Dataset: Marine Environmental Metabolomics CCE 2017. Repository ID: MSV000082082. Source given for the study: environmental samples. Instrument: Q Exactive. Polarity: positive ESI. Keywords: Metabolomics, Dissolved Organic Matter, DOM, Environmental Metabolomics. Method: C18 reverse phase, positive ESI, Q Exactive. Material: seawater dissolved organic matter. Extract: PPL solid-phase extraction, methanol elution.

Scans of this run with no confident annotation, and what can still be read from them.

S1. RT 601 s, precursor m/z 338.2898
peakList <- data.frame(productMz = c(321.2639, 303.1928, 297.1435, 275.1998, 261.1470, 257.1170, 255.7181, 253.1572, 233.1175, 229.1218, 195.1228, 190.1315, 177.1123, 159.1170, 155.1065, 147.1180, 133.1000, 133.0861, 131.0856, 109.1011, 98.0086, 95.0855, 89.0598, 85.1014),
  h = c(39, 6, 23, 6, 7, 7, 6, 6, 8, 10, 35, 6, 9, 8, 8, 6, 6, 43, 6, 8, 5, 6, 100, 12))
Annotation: Fragments with one fitting formula: 133.0861 C6H13O3+, 131.0856 C10H11+, 109.1011 C8H13+, 95.0855 C7H11+, 89.0598 C4H9O2+, 85.1014 C6H13+. Possible markers: 133.0861 (polyethylene glycol unit), 89.0598 (polyethylene glycol unit).

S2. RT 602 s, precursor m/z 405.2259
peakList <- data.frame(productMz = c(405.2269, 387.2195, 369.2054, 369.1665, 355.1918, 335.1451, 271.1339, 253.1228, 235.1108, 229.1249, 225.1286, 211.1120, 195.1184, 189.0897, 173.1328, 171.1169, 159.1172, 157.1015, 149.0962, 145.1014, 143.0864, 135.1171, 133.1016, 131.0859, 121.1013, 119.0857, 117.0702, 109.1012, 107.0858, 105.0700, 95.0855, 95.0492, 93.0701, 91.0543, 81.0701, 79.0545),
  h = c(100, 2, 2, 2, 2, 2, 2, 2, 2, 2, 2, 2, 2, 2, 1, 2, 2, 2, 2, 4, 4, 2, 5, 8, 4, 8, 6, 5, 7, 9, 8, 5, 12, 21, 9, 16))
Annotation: Fragments with one fitting formula: 173.1328 C13H17+, 171.1169 C13H15+, 159.1172 C12H15+, 149.0962 C10H13O+, 135.1171 C10H15+, 133.1016 C10H13+, 131.0859 C10H11+, 121.1013 C9H13+, 119.0857 C9H11+, 117.0702 C9H9+, 109.1012 C8H13+, 107.0858 C8H11+, 105.0700 C8H9+, 95.0855 C7H11+, 95.0492 C6H7O+, 93.0701 C7H9+, 91.0543 C7H7+, 81.0701 C6H9+, 79.0545 C6H7+. Possible markers: 91.0543 (benzyl or tropylium).

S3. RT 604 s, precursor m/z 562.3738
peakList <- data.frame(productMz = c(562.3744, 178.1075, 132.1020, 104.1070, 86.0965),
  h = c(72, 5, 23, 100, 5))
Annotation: Fragments with one fitting formula: 132.1020 C6H14NO2+, 104.1070 C5H14NO+. Possible markers: 104.1070 (choline).

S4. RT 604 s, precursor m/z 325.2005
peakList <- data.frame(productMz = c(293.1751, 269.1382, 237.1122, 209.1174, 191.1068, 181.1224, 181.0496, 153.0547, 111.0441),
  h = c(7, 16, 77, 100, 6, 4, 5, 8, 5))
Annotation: Fragments with one fitting formula: 153.0547 C8H9O3+.

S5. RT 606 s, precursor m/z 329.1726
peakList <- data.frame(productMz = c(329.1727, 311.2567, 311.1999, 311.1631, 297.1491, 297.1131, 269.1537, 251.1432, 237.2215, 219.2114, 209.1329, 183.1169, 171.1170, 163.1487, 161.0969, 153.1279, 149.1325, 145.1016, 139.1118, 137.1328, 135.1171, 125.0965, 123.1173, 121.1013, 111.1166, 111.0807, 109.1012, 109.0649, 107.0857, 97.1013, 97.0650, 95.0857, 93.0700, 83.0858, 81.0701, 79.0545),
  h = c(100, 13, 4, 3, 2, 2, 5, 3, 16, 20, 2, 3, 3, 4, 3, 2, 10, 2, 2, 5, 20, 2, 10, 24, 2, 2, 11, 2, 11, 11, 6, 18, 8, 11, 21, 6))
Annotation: Fragments with one fitting formula: 171.1170 C13H15+, 163.1487 C12H19+, 153.1279 C10H17O+, 149.1325 C11H17+, 139.1118 C9H15O+, 137.1328 C10H17+, 135.1171 C10H15+, 125.0965 C8H13O+, 123.1173 C9H15+, 121.1013 C9H13+, 111.1166 C8H15+, 111.0807 C7H11O+, 109.1012 C8H13+, 109.0649 C7H9O+, 107.0857 C8H11+, 97.1013 C7H13+, 97.0650 C6H9O+, 95.0857 C7H11+, 93.0700 C7H9+, 83.0858 C6H11+, 81.0701 C6H9+, 79.0545 C6H7+.

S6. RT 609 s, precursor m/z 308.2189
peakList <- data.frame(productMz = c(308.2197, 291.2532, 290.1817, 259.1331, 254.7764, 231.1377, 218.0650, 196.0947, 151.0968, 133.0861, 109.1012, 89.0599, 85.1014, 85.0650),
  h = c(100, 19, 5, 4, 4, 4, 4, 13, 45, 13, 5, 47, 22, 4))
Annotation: Fragments with one fitting formula: 151.0968 C6H15O4+, 133.0861 C6H13O3+, 109.1012 C8H13+, 89.0599 C4H9O2+, 85.1014 C6H13+, 85.0650 C5H9O+. Possible markers: 133.0861 (polyethylene glycol unit), 89.0599 (polyethylene glycol unit).

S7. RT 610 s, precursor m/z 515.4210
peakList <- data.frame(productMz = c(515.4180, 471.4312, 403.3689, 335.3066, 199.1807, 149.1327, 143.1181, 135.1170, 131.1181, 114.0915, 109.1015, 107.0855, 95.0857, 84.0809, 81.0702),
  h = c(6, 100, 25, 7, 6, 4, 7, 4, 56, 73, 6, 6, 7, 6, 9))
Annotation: Fragments with one fitting formula: 143.1181 C7H15N2O+, 131.1181 C6H15N2O+, 114.0915 C6H12NO+, 109.1015 C8H13+, 107.0855 C8H11+, 95.0857 C7H11+, 84.0809 C5H10N+, 81.0702 C6H9+.

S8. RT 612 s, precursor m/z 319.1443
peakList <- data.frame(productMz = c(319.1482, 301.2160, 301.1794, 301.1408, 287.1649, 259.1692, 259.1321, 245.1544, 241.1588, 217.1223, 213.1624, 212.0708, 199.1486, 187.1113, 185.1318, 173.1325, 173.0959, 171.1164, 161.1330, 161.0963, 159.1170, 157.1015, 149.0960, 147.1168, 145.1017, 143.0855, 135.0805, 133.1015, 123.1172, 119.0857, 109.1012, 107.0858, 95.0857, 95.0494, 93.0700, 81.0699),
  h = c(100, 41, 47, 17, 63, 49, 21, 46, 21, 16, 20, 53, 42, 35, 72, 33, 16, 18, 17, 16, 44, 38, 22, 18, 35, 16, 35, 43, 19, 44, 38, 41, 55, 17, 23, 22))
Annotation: Fragments with one fitting formula: 173.1325 C13H17+, 171.1164 C13H15+, 161.1330 C12H17+, 159.1170 C12H15+, 149.0960 C10H13O+, 147.1168 C11H15+, 143.0855 C11H11+, 135.0805 C9H11O+, 133.1015 C10H13+, 123.1172 C9H15+, 119.0857 C9H11+, 109.1012 C8H13+, 107.0858 C8H11+, 95.0857 C7H11+, 95.0494 C6H7O+, 93.0700 C7H9+, 81.0699 C6H9+.

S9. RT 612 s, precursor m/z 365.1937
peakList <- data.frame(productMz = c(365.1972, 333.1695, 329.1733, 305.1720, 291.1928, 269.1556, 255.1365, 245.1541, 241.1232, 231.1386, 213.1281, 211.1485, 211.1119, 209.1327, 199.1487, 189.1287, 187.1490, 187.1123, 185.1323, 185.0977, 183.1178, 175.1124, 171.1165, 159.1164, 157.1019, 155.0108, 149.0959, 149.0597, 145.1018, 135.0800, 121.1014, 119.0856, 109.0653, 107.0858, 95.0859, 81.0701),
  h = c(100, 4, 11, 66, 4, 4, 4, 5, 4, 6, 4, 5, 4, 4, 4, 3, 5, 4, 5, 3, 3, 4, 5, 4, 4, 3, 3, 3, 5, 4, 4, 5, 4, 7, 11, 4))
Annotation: Fragments with one fitting formula: 171.1165 C13H15+, 121.1014 C9H13+, 119.0856 C9H11+, 109.0653 C7H9O+, 107.0858 C8H11+, 95.0859 C7H11+, 81.0701 C6H9+.

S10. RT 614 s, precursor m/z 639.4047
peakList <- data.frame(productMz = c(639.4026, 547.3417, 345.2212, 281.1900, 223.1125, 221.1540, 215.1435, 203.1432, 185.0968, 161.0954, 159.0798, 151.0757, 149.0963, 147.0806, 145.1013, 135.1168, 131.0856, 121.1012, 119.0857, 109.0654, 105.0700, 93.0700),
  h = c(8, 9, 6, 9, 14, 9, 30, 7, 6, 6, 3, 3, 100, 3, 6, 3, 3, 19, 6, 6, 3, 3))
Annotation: Fragments with one fitting formula: 149.0963 C10H13O+, 121.1012 C9H13+, 119.0857 C9H11+, 109.0654 C7H9O+.

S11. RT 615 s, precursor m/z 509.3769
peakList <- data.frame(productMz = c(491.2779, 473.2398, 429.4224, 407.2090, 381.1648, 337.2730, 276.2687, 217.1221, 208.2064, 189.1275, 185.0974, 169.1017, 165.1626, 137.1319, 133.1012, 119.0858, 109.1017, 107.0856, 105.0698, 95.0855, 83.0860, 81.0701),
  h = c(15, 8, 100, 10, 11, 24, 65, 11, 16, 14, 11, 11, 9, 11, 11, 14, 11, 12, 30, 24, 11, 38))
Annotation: Fragments with one fitting formula: 169.1017 C13H13+, 133.1012 C10H13+, 119.0858 C9H11+, 109.1017 C8H13+, 107.0856 C8H11+, 105.0698 C8H9+, 95.0855 C7H11+, 83.0860 C6H11+, 81.0701 C6H9+.

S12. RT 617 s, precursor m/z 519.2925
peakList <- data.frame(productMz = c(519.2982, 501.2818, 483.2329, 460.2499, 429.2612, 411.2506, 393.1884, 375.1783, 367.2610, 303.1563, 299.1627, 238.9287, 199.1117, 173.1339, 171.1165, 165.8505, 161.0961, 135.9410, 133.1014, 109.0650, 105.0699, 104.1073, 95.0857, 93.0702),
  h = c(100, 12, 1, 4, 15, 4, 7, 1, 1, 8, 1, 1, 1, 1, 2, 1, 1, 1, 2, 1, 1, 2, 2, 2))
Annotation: Fragments with one fitting formula: 171.1165 C13H15+, 133.1014 C10H13+, 109.0650 C7H9O+, 105.0699 C8H9+, 104.1073 C5H14NO+, 95.0857 C7H11+, 93.0702 C7H9+.

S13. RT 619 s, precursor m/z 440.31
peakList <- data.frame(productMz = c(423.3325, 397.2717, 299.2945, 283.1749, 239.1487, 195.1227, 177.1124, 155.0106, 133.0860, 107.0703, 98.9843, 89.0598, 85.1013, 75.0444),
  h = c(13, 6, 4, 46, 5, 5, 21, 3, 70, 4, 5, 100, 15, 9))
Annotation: Fragments with one fitting formula: 133.0860 C6H13O3+, 89.0598 C4H9O2+, 85.1013 C6H13+, 75.0444 C3H7O2+. Possible markers: 133.0860 (polyethylene glycol unit), 89.0598 (polyethylene glycol unit).

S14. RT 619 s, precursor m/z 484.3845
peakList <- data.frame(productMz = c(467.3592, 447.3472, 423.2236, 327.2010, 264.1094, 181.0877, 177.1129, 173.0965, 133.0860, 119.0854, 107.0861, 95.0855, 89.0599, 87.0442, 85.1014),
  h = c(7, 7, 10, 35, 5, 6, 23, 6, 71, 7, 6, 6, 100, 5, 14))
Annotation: Fragments with one fitting formula: 133.0860 C6H13O3+, 119.0854 C9H11+, 107.0861 C8H11+, 95.0855 C7H11+, 89.0599 C4H9O2+, 87.0442 C4H7O2+, 85.1014 C6H13+. Possible markers: 133.0860 (polyethylene glycol unit), 89.0599 (polyethylene glycol unit).

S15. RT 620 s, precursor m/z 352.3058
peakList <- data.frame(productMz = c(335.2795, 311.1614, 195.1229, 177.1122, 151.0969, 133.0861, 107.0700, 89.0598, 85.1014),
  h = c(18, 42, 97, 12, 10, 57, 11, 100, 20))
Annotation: Fragments with one fitting formula: 151.0969 C6H15O4+, 133.0861 C6H13O3+, 107.0700 C4H11O3+, 89.0598 C4H9O2+, 85.1014 C6H13+. Possible markers: 133.0861 (polyethylene glycol unit), 89.0598 (polyethylene glycol unit).

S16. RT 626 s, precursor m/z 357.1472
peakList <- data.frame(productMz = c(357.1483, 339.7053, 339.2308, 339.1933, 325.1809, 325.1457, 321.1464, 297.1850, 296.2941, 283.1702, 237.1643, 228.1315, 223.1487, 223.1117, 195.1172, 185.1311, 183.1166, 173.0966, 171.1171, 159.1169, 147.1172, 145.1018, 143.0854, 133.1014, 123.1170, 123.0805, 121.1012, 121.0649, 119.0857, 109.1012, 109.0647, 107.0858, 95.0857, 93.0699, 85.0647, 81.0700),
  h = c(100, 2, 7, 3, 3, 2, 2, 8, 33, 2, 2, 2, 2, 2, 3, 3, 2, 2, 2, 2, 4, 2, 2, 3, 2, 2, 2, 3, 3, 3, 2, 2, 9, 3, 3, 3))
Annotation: Fragments with one fitting formula: 171.1171 C13H15+, 159.1169 C12H15+, 147.1172 C11H15+, 143.0854 C11H11+, 133.1014 C10H13+, 123.1170 C9H15+, 123.0805 C8H11O+, 121.1012 C9H13+, 121.0649 C8H9O+, 119.0857 C9H11+, 109.1012 C8H13+, 109.0647 C7H9O+, 107.0858 C8H11+, 95.0857 C7H11+, 93.0699 C7H9+, 85.0647 C5H9O+, 81.0700 C6H9+.
